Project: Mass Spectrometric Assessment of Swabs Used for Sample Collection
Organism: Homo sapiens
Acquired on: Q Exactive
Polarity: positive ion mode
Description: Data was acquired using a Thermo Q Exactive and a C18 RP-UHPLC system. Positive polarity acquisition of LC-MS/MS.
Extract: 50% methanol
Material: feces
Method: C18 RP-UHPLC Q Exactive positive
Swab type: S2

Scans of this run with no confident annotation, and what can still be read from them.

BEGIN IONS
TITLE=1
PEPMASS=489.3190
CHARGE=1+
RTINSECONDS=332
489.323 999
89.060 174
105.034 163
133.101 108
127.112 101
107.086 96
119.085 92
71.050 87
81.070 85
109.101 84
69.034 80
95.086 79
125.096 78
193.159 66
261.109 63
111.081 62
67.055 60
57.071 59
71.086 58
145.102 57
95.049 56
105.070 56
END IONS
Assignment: Low-mass fragments fit 133.101 C10H13+, 127.112 C8H15O+, 125.096 C8H13O+, 119.085 C9H11+, 111.081 C7H11O+, 109.101 C8H13+, 107.086 C8H11+, 105.070 C8H9+, 95.086 C7H11+, 95.049 C6H7O+, 89.060 C4H9O2+, 81.070 C6H9+, 71.086 C5H11+, 71.050 C4H7O+, 69.034 C4H5O+, 67.055 C5H7+, 57.071 C4H9+. Often a marker: 89.060 (polyethylene glycol unit); isomers are possible.

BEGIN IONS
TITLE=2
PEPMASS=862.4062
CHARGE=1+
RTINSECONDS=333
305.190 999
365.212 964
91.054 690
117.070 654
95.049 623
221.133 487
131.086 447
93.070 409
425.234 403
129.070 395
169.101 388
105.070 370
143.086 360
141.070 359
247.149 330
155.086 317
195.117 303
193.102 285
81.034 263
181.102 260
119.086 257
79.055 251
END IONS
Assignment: Low-mass fragments fit 169.101 C13H13+, 155.086 C12H11+, 143.086 C11H11+, 141.070 C11H9+, 131.086 C10H11+, 129.070 C10H9+, 119.086 C9H11+, 117.070 C9H9+, 105.070 C8H9+, 95.049 C6H7O+, 93.070 C7H9+, 91.054 C7H7+, 81.034 C5H5O+, 79.055 C6H7+. Often a marker: 91.054 (benzyl or tropylium); isomers are possible.

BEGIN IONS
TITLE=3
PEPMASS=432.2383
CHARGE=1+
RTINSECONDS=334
119.086 999 C9H11+
135.081 468 C9H11O+
89.060 279
107.086 246 C8H11+
149.060 197 C9H9O2+
432.241 182 precursor
265.144 166 C15H21O4+
95.086 107 C7H11+
93.070 98 C7H9+
130.050 97
81.070 96 C6H9+
105.070 87 C8H9+
133.086 83
125.096 82 C8H13O+
88.039 80
105.034 79 C7H5O+
69.034 75 C4H5O+
99.044 73 C5H7O2+
135.116 72 C10H15+
102.055 70
83.086 69 C6H11+
176.055 67 C6H10NO5+
END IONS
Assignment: Likely Eplerenone, COC(=O)C1CC2=CC(=O)CCC2(C)C23OC2CC2(C)C(CCC24CCC(=O)O4)C13 or a close isomer (C24H30O6, [M+NH4]+). Another ion of the same compound would help confirm this. (p = 0.72)

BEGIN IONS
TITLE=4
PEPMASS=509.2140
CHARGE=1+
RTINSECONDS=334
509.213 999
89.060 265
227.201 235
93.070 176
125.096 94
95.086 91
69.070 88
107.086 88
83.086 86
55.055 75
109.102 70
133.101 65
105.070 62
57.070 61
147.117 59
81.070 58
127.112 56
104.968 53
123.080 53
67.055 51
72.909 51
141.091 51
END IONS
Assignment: Low-mass fragments fit 147.117 C11H15+, 141.091 C8H13O2+, 133.101 C10H13+, 127.112 C8H15O+, 125.096 C8H13O+, 109.102 C8H13+, 107.086 C8H11+, 105.070 C8H9+, 95.086 C7H11+, 93.070 C7H9+, 89.060 C4H9O2+, 83.086 C6H11+, 81.070 C6H9+, 69.070 C5H9+, 67.055 C5H7+, 57.070 C4H9+, 55.055 C4H7+. Often a marker: 89.060 (polyethylene glycol unit); isomers are possible. Formula candidates: C22H38O11P+ (92% of fragment height); C27H34NaO8+ (92% of fragment height). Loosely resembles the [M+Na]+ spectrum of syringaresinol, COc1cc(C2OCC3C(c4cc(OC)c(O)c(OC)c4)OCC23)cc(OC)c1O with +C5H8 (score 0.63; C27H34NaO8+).

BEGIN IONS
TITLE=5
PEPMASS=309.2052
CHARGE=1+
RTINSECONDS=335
309.206 999 precursor
291.196 803 C18H27O3+
81.070 488 C6H9+
95.086 402 C7H11+
125.096 356 C8H13O+
93.070 353 C7H9+
69.070 334 C5H9+
109.101 283 C8H13+
291.232 268
123.080 250 C8H11O+
67.055 221 C5H7+
121.101 218 C9H13+
107.086 210 C8H11+
153.091 210 C9H13O2+
83.086 202 C6H11+
119.086 196 C9H11+
71.086 191 C5H11+
55.055 184 C4H7+
57.070 178 C4H9+
109.065 170 C7H9O+
139.112 161 C9H15O+
79.055 155 C6H7+
END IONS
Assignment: A weak lead: FA 18:4;O2, C18H28O4, [M+H]+. (p = 0.56)

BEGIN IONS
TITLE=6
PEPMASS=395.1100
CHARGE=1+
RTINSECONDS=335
395.111 999 precursor
137.060 354 C8H9O2+
353.201 288
371.211 270
155.071 171 C8H11O3+
335.189 168
335.148 136
354.205 120
93.070 117 C7H9+
91.054 112 C7H7+
95.086 109 C7H11+
81.070 102 C6H9+
372.215 52
69.070 51 C5H9+
71.086 49 C5H11+
197.081 48 C10H13O4+
109.101 48 C8H13+
278.075 45 C12H15NaO6+•
107.086 41 C8H11+
95.050 40 C6H7O+
159.117 38 C12H15+
121.101 37 C9H13+
END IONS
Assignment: Ion formula probably C20H20NaO7+. (p = 0.59)

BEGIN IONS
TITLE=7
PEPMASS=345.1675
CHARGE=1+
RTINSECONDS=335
345.168 999 precursor
81.070 193 C6H9+
107.086 119 C8H11+
109.101 105 C8H13+
175.113 92 C12H15O+
121.101 83 C9H13+
119.086 79 C9H11+
95.086 79 C7H11+
105.034 78 C7H5O+
67.055 74 C5H7+
71.086 69 C5H11+
227.272 65
149.132 61 C11H17+
135.080 58 C9H11O+
243.090 56
131.086 52 C10H11+
93.070 52 C7H9+
57.070 52 C4H9+
125.096 49 C8H13O+
91.962 46
END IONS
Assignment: Ion C18H26NaO5+, likely [M+Na]+ of C18H26O5; structure open. This scan alone may not settle the call. (p = 0.85).
Candidates for C18H26O5 [M+Na]+, with the chance of each: Zeranol, CC1CCCC(O)CCCCCc2cc(O)cc(O)c2C(=O)O1 0.25 | something else 0.75

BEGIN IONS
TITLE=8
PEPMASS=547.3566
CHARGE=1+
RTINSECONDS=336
89.060 999
133.086 497
431.276 276 C24H40NaO5+
83.086 143 C6H11+
55.055 120 C4H7+
71.086 114 C5H11+
97.102 107 C7H13+
489.320 105
85.101 98 C6H13+
124.999 93
95.086 91 C7H11+
105.070 91 C8H9+
87.044 90 C4H7O2+
149.059 89 C9H9O2+
310.784 88
151.112 87 C10H15O+
81.070 87 C6H9+
69.070 85 C5H9+
105.034 74 C7H5O+
131.116 73
160.115 72
57.071 68 C4H9+
END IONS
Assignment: Ion formula probably C30H52NaO7+. (p = 0.59)

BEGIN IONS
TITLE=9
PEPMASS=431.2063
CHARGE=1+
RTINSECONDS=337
265.143 999 C15H21O4+
149.060 819 C9H9O2+
105.034 441 C7H5O+
221.117 355 C13H17O3+
145.065 336 C10H9O+
343.155 209 C20H23O5+
239.128 135 C13H19O4+
189.091 109 C12H13O2+
266.147 107
185.000 94
135.081 90 C9H11O+
59.050 77 C3H7O+
89.060 58
315.157 57
121.101 54 C9H13+
81.070 54 C6H9+
239.107 52 C16H15O2+
93.070 44 C7H9+
135.117 43 C10H15+
163.076 43 C10H11O2+
109.065 41 C7H9O+
END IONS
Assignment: Ion formula probably C24H31O7+. This scan alone may not settle the call. (p = 0.75)

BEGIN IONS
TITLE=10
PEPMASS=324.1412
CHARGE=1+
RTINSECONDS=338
155.032 999 C5H8NaO4+
105.034 880 C7H5O+
277.142 662
123.117 630 C9H15+
278.211 570
81.070 559 C6H9+
145.065 548 C10H9O+
95.086 470 C7H11+
67.055 298 C5H7+
93.070 264 C7H9+
109.102 250 C8H13+
283.063 245
153.091 149 C9H13O2+
71.086 139 C5H11+
99.081 133 C6H11O+
324.143 132 precursor
125.096 128 C8H13O+
121.101 121 C9H13+
69.070 121 C5H9+
305.212 119
57.070 116 C4H9+
79.054 112 C6H7+
END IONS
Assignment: Ion C14H23NNaO6+, likely [M+Na]+ of C14H23NO6; structure open. (p = 0.89)

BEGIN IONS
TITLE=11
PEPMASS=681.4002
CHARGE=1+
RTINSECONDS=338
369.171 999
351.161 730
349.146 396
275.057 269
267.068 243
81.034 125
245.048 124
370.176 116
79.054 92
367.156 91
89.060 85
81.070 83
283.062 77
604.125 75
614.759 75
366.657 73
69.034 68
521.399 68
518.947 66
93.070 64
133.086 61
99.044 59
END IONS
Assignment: Low-mass fragments fit 93.070 C7H9+, 89.060 C4H9O2+, 81.070 C6H9+, 81.034 C5H5O+, 79.054 C6H7+, 69.034 C4H5O+.

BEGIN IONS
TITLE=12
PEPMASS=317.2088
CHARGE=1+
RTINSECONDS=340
317.210 999 precursor
146.097 64
95.086 64 C7H11+
147.081 61 C10H11O+
95.049 58 C6H7O+
81.070 53 C6H9+
69.070 51 C5H9+
109.101 49 C8H13+
155.071 45 C8H11O3+
93.070 40 C7H9+
119.086 40 C9H11+
55.055 39 C4H7+
67.054 37 C5H7+
105.034 37 C7H5O+
105.070 35 C8H9+
END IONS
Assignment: Ion formula probably C18H30NaO3+. Another ion of the same compound would help confirm this. (p = 0.88)

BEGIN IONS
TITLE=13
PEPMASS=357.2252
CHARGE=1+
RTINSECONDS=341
83.086 999 C6H11+
57.070 993 C4H9+
111.081 624 C7H11O+
175.097 551 C8H15O4+
127.111 469 C8H15O+
109.102 259 C8H13+
157.086 256 C8H13O3+
55.055 243 C4H7+
95.085 199 C7H11+
213.113 195 C11H17O4+
67.055 170 C5H7+
69.070 124 C5H9+
81.070 112 C6H9+
139.076 97 C8H11O2+
93.070 83 C7H9+
105.034 81 C7H5O+
339.231 80
121.101 73 C9H13+
79.054 70 C6H7+
133.102 69 C10H13+
147.117 62 C11H15+
123.117 59 C9H15+
END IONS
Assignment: Ion formula probably C19H33O6+. (p = 0.69)

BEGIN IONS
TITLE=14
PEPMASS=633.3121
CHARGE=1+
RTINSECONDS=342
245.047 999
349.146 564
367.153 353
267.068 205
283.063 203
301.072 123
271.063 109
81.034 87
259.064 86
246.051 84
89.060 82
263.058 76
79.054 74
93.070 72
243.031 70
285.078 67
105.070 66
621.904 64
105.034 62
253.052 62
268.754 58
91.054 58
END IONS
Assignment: Low-mass fragments fit 105.070 C8H9+, 93.070 C7H9+, 91.054 C7H7+, 89.060 C4H9O2+, 81.034 C5H5O+, 79.054 C6H7+.

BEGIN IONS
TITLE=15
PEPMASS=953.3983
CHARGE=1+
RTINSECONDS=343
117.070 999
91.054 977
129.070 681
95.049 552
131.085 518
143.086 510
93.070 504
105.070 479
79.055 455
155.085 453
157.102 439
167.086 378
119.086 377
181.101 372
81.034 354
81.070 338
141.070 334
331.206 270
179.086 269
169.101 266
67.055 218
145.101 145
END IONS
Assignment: Low-mass fragments fit 169.101 C13H13+, 157.102 C12H13+, 155.085 C12H11+, 145.101 C11H13+, 143.086 C11H11+, 141.070 C11H9+, 131.085 C10H11+, 129.070 C10H9+, 119.086 C9H11+, 117.070 C9H9+, 105.070 C8H9+, 95.049 C6H7O+, 93.070 C7H9+, 91.054 C7H7+, 81.070 C6H9+, 81.034 C5H5O+, 79.055 C6H7+, 67.055 C5H7+. Often a marker: 91.054 (benzyl or tropylium); isomers are possible.
